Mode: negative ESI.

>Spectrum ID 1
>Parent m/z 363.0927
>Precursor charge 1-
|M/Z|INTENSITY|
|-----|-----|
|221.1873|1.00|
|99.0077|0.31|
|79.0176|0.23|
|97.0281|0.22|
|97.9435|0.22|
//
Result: No confident formula. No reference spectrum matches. The spectrum may be mixed. It comes off at 0.4 min. CE 40.

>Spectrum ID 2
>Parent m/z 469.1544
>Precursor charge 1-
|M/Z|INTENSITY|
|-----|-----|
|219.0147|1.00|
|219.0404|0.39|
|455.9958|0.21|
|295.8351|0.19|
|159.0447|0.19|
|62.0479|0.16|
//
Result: Tentative formulas, best first: C23H25N4O5S- 0.08. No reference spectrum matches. It comes off at 0.4 min. CE 40.

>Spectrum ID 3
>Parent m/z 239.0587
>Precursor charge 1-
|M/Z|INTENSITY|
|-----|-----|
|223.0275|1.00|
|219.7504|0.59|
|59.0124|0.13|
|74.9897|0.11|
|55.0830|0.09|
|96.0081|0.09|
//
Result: Ion formula probably C8H13O8-. What was isolated is the M+2 isotope of that ion. The spectrum may be mixed. It comes off at 0.4 min. CE 40.

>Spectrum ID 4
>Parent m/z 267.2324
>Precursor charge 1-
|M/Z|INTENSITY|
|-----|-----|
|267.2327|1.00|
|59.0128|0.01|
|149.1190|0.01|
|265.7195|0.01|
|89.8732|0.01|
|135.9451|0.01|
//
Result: Ion formula probably C17H31O2-. It comes off at 0.4 min. CE 40.

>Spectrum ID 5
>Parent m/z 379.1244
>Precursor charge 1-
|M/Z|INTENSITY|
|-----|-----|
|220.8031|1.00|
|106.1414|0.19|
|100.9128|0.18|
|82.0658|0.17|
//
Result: Ion formula probably C15H23O11-. This ion alone may not settle the call. Much of the strong signal is not assigned to this ion. It comes off at 0.4 min. CE 40.

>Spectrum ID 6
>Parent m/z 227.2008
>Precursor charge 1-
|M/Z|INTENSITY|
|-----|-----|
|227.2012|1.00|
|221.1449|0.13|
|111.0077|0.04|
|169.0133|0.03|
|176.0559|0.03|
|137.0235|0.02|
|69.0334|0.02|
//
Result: Ion formula probably C14H27O2-. It comes off at 0.4 min. CE 40.

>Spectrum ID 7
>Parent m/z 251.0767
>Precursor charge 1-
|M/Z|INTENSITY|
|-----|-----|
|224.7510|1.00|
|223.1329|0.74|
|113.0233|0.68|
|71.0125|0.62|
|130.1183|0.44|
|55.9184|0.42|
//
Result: Ion formula probably C9H15O8-. A better scan would help confirm this. It comes off at 0.4 min. CE 40.

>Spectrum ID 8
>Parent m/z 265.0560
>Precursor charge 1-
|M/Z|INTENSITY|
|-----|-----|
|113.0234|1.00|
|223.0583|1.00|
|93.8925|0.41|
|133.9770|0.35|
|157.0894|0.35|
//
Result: Ion formula probably C9H13O9-. It comes off at 0.4 min. CE 40.

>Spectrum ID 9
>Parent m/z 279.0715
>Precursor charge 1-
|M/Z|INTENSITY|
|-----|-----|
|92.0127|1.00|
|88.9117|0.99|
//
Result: Ion formula probably C10H15O9-. This ion alone may not settle the call. It comes off at 0.4 min. CE 40.

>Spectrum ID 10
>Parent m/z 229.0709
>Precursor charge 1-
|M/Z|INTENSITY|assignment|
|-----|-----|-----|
|221.1898|1.00||
|229.0715|0.63|C10H13O6- precursor|
|111.0077|0.54|C5H3O3-|
|141.0176|0.34|C6H5O4- (loss of C4H8O2)|
|139.0028|0.31||
|99.0073|0.26|C4H3O3-|
|143.0642|0.23||
|83.0130|0.21|C4H3O2-|
|66.0918|0.20||
//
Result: Ion formula probably C10H13O6-. A better scan would help confirm this. The spectrum may be mixed. It comes off at 0.5 min. CE 40.

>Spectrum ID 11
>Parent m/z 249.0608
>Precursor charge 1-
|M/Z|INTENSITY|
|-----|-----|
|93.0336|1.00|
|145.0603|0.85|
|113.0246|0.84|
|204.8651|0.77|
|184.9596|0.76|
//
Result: Ion formula probably C9H13O8-. A better scan would help confirm this. It comes off at 0.5 min. CE 40.

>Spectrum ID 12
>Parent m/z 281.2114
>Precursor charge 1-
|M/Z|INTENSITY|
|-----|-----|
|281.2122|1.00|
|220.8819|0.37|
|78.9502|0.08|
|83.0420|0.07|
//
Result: Ion formula probably C17H29O3-. A better scan would help confirm this. The spectrum may be mixed. It comes off at 0.5 min. CE 40.

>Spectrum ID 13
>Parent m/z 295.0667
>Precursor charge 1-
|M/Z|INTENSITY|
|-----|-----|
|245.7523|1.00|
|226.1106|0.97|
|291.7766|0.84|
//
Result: Ion formula probably C10H15O10-. This ion alone may not settle the call. The spectrum may be mixed. It comes off at 0.5 min. CE 40.

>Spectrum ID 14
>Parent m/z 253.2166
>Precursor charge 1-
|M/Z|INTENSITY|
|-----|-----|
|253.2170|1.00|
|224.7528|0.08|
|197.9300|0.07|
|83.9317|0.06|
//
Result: Ion formula probably C16H29O2-. A better scan would help confirm this. The spectrum may be mixed. It comes off at 0.5 min. CE 40.

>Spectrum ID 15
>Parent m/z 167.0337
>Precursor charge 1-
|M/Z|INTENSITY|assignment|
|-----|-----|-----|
|126.0182|1.00||
|167.0334|0.91|C8H7O4- precursor|
|95.0128|0.80|C5H3O2- (loss of C3H4O2)|
|152.0106|0.62|C7H4O4-•|
|123.0439|0.58|C7H7O2- (loss of CO2)|
|98.0236|0.58||
|97.0282|0.44|C5H5O2- (loss of C3H2O2)|
|123.0801|0.41||
|123.0076|0.37||
|139.0386|0.36|C7H7O3- (loss of CO)|
|124.0153|0.34|C6H4O3-•|
|125.0231|0.31|C6H5O3- (loss of C2H2O)|
|97.0644|0.30||
|95.0490|0.29|C6H7O- (loss of C2O3)|
|69.0331|0.28||
|83.0125|0.28|C4H3O2- (loss of C4H4O2)|
|82.0285|0.27||
|111.0440|0.25|C6H7O2- (loss of C2O2)|
|83.0492|0.24|C5H7O- (loss of C3O3)|
|109.0283|0.24|C6H5O2- (loss of C2H2O2)|
|151.9980|0.22||
|111.0073|0.21|C5H3O3- (loss of C3H4O)|
|96.0083|0.20||
|108.0202|0.20|C6H4O2-•|
|139.1116|0.18||
|135.0080|0.18||
|149.0094|0.18||
|125.0109|0.18||
//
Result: Ion formula probably C8H7O4-. The spectrum may be mixed. It comes off at 0.5 min. CE 40.

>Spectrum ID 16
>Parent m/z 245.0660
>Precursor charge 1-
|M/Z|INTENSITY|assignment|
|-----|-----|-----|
|71.0127|1.00|C3H3O2-|
|221.2234|0.70||
|50.9865|0.68||
|99.0075|0.62|C4H3O3-|
//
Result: Ion formula probably C10H13O7-. It comes off at 0.5 min. CE 40.

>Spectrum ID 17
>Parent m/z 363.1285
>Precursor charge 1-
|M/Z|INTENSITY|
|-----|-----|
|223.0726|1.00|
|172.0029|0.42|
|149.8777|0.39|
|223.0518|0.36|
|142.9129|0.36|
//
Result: Ion formula probably C15H23O10-. A better scan would help confirm this. Much of the strong signal is not assigned to this ion. It comes off at 0.5 min. CE 40.

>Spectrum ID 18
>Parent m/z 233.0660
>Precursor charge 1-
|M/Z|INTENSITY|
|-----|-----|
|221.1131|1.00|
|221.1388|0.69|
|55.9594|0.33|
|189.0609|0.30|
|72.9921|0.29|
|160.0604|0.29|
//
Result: Ion formula probably C9H13O7-. A better scan would help confirm this. The spectrum may be mixed. It comes off at 0.5 min. CE 40.

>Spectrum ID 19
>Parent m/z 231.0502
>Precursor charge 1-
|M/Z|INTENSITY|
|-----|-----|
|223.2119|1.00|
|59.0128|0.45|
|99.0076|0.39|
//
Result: Ion formula probably C9H11O7-. It comes off at 0.5 min. CE 40.

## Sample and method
Source: Edwardsiella tarda
MS platform: Agilent 6470A
Medium: M9 minimal medium
Material: Bacterial cells
Time: 5 h
Treatment: control (no arginine)
Strain: ATCC 15947
Sample: sample source: Wild-type
Data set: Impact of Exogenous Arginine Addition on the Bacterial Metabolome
